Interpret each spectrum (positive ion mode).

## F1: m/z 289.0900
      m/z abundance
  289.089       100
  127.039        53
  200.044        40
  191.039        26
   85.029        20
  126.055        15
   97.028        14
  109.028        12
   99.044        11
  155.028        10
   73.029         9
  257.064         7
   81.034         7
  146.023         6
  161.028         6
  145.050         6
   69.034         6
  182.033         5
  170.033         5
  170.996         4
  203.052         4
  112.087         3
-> Losses from the precursor: CH4O to 257.064. Low-mass fragments fit 85.029 C4H5O2+, 73.029 C3H5O2+, 69.034 C4H5O+. Formula: undetermined. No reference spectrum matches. Retention 0.3 min.

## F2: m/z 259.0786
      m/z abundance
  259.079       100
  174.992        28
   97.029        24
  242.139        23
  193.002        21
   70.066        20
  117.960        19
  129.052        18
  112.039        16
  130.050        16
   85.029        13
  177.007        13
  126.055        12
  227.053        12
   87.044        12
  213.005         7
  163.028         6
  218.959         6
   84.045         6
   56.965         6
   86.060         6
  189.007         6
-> Losses from the precursor: CH4O to 227.053. Low-mass fragments fit 130.050 C5H8NO3+, 112.039 C5H6NO2+, 87.044 C4H7O2+, 86.060 C4H8NO+, 85.029 C4H5O2+, 84.045 C4H6NO+. Formula: undetermined. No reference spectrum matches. Retention 0.4 min.

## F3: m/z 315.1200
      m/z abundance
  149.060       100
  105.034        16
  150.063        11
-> Formula: undetermined. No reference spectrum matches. Retention 0.4 min.

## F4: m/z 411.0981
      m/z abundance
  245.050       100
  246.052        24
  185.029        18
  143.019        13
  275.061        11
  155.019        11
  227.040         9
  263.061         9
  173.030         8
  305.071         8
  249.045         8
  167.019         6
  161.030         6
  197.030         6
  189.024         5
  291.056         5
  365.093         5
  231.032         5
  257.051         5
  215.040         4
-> Candidate ion formulas, none certain: C19H20N2NaO5S+ (100% of fragment height). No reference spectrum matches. Retention 0.3 min.

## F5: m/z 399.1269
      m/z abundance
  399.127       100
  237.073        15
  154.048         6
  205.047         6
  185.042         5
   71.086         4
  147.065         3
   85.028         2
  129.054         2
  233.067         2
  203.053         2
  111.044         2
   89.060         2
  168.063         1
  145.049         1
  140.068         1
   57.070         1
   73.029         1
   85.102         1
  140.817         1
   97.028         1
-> Likely formula C16H24O10 ([M+Na]+, ion C16H24NaO10+). Confidence 0.78. Retention 0.4 min.
Peak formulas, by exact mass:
- 57.070 = C4H9+
- 71.086 = C5H11+
- 73.029 = C3H5O2+
- 85.028 = C4H5O2+
- 85.102 = C6H13+
- 89.060 = C4H9O2+
- 97.028 = C5H5O2+
- 111.044 = C6H7O2+
- 129.054 = C6H9O3+
- 145.049 = C6H9O4+
- 147.065 = C6H11O4+
- 185.042 = C6H10NaO5+
- 203.053 = C6H12NaO6+ (loss of C10H12O4)
- 205.047 = C9H10NaO4+ (loss of C7H14O6)
- 237.073 = C10H14NaO5+ (loss of C6H10O5)
- 399.127 = precursor

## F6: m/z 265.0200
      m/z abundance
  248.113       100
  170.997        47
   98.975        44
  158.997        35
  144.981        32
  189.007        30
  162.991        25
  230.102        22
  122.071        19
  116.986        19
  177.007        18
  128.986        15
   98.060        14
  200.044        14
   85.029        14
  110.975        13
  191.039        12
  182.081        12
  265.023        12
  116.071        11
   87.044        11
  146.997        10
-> Likely calcium adduct ion: CaC11H13O3S+. Confidence 0.55. Retention 0.3 min.

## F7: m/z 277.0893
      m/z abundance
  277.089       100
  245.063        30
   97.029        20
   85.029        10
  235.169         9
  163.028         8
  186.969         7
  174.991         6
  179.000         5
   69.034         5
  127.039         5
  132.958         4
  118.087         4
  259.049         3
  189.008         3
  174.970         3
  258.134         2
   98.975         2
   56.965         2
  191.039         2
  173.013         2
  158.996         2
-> Reads as metal adduct ion. Confidence 0.61. Retention 0.3 min.

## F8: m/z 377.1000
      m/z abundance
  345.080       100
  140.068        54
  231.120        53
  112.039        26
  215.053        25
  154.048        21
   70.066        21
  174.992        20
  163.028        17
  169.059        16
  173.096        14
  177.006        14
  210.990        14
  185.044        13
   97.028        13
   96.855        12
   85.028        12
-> Low-mass fragments fit 112.039 C5H6NO2+, 85.028 C4H5O2+, 70.066 C4H8N+. Formula: undetermined. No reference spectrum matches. Retention 0.4 min.

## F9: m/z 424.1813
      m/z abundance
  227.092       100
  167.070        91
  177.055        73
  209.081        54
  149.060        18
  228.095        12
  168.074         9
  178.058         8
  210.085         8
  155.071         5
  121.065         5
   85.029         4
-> Tentatively COc1cc(C(O)C(CO)OC2OC(CO)C(O)C(O)C2O)cc(OC)c1O or a related isomer (C17H26O11, [M+NH4]+). Confidence 0.51. Retention 0.4 min.
Peak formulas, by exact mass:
- 85.029 = C4H5O2+
- 121.065 = C8H9O+
- 149.060 = C9H9O2+
- 155.071 = C8H11O3+
- 167.070 = C9H11O3+
- 177.055 = C10H9O3+
- 209.081 = C11H13O4+
- 227.092 = C11H15O5+ (loss of C6H15NO6)
Candidates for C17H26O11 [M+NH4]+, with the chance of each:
- COc1cc(C(O)C(O)CO)cc(OC)c1OC1OC(CO)C(O)C(O)C1O (0.15)
- COc1cc(C(O)C(CO)OC2OC(CO)C(O)C(O)C2O)cc(OC)c1O (0.13)
- COc1cc(C(OC2OC(CO)C(O)C(O)C2O)C(O)CO)cc(OC)c1O (0.12)
- COc1cc(C(O)C(O)COC2OC(CO)C(O)C(O)C2O)cc(OC)c1O (0.03)
- not listed (0.57)

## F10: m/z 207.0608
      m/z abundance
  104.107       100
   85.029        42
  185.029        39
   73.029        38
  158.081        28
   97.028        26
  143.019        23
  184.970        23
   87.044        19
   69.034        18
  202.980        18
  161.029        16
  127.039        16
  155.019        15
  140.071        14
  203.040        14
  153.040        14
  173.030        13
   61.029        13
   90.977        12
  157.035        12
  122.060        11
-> Low-mass fragments fit 122.060 C7H8NO+, 73.029 C3H5O2+, 69.034 C4H5O+, 61.029 C2H5O2+. Formula: undetermined. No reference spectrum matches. Retention 0.3 min.

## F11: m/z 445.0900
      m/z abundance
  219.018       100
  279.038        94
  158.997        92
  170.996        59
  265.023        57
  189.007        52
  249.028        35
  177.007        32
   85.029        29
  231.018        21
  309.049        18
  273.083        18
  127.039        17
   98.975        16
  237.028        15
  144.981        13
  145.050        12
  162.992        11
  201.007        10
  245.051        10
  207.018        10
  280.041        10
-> Low-mass fragments fit 85.029 C4H5O2+. Formula: undetermined. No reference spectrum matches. Retention 0.3 min.

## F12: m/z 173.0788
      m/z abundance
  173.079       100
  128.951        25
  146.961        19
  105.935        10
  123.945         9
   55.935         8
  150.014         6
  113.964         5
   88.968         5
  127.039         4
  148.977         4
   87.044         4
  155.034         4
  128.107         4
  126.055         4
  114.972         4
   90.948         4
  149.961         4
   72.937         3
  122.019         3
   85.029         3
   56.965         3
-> Ion formula probably C6H14NaO4+. A better scan would help confirm this. Retention 0.4 min.

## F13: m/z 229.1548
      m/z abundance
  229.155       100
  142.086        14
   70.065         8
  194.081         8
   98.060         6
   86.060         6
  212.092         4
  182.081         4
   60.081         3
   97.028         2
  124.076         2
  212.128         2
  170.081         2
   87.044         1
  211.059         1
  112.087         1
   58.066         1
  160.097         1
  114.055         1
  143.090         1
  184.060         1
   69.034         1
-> [M]+ of C11H21N2O3, probably Tmap, CC(C(=O)N1CCCC1C(=O)[O-])[N+](C)(C)C. Confidence 0.76. Retention 0.4 min.
Peak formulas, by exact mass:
- 58.066 = C3H8N+ (loss of C8H13NO3)
- 60.081 = C3H10N+ protonated trimethylamine
- 69.034 = C4H5O+ (loss of C7H16N2O2)
- 70.065 = C4H8N+ pyrrolinium (proline/pyrrolidine immonium)
- 86.060 = C4H8NO+ (loss of C7H13NO2)
- 87.044 = C4H7O2+ (loss of C7H14N2O)
- 97.028 = C5H5O2+ (loss of C6H16N2O)
- 98.060 = C5H8NO+ (loss of C6H13NO2)
- 114.055 = C5H8NO2+ (loss of C6H13NO)
- 124.076 = C7H10NO+ (loss of C4H11NO2)
- 142.086 = C7H12NO2+ (loss of C4H9NO)
- 160.097 = C7H14NO3+ (loss of C4H7N)
- 170.081 = C8H12NO3+ (loss of C3H9N)
- 212.128 = C11H18NO3+ (loss of NH3)
- 229.155 = precursor
Candidates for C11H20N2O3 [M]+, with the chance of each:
- Tmap, CC(C(=O)N1CCCC1C(=O)[O-])[N+](C)(C)C (0.76)
- not listed (0.24)

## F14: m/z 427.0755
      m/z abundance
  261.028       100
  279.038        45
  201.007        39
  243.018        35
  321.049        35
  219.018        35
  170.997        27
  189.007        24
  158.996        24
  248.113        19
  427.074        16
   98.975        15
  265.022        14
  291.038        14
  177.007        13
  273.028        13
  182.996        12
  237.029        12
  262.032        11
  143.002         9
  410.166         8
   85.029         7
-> Reads as metal adduct ion. Confidence 0.58. Retention 0.3 min.

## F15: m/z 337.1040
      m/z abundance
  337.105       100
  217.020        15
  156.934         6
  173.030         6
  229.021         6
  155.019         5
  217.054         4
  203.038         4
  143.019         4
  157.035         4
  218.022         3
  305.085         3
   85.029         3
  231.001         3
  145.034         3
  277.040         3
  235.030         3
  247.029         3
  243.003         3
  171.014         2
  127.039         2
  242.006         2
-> Ion formula probably C18H18NaO5+. A better scan would help confirm this. Retention 0.3 min.

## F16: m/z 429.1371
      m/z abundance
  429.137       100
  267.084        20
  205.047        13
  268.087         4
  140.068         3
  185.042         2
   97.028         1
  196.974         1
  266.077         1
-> Tentatively COc1cc(C(O)C(O)CO)cc(OC)c1OC1OC(CO)C(O)C(O)C1O or a related isomer (C17H26O11, [M+Na]+). Class: Organooxygen compounds. Confidence 0.68. Retention 0.4 min.
Peak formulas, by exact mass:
- 97.028 = C5H5O2+
- 185.042 = C6H10NaO5+
- 205.047 = C9H10NaO4+
- 267.084 = C11H16NaO6+ (loss of C6H10O5)
- 429.137 = precursor
Candidates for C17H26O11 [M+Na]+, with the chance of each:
- COc1cc(C(O)C(O)CO)cc(OC)c1OC1OC(CO)C(O)C(O)C1O (0.68)
- not listed (0.32)

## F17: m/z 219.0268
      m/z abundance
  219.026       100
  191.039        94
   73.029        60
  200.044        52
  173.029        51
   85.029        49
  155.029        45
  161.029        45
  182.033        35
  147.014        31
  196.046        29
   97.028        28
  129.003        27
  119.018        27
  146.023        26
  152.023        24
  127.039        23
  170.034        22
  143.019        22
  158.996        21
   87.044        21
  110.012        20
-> Ion formula probably C6H12KO6+. A better scan would help confirm this. Some main peaks are unassigned, so the spectrum may be mixed. Retention 0.3 min.

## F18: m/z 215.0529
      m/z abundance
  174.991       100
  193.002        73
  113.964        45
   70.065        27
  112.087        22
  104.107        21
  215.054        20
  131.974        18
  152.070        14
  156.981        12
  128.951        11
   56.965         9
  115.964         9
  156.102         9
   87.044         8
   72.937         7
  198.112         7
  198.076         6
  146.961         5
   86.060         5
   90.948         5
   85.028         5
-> Low-mass fragments fit 87.044 C4H7O2+. Formula: undetermined. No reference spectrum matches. Retention 0.4 min.

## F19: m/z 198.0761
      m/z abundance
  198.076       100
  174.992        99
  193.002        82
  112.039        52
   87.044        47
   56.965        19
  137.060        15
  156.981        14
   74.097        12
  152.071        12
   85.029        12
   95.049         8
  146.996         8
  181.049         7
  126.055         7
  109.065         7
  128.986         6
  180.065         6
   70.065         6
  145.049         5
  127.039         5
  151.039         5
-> Likely calcium adduct ion: CaC3H16N3O4+. Confidence 0.56. Retention 0.4 min.

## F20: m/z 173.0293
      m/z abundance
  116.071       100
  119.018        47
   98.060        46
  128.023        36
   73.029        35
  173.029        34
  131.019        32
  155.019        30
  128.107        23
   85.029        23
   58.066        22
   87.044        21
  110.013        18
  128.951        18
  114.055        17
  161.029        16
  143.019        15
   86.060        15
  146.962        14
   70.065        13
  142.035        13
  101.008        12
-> Losses from the precursor: H2O to 155.019, CH2O to 143.019, C2H2O to 131.019. Formula: undetermined. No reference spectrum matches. Retention 0.3 min.

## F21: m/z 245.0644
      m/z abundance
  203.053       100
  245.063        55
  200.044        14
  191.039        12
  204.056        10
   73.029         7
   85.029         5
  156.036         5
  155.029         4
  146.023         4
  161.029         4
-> Ion formula probably C8H14NaO7+. A better scan would help confirm this. Confidence 0.72. Retention 0.3 min.
Peak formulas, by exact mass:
- 73.029 = C3H5O2+ (loss of C5H9NaO5)
- 85.029 = C4H5O2+ (loss of C4H9NaO5)
- 203.053 = C6H12NaO6+ (loss of C2H2O)
- 245.063 = precursor

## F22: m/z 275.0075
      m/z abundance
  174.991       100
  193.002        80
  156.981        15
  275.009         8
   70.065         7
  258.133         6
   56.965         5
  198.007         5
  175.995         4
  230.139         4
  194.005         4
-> Reads as metal adduct ion. Confidence 0.89. Retention 0.4 min.

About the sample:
Organism: Homo sapiens
Mass spectrometer: Q Exactive
Run details: extract: ethanol-water (9:1); method: C18 reverse phase, positive ESI, Q Exactive; time: day 2; material: arm skin swab
Tags: SEED, untargeted metabolomics, fecal
Accession: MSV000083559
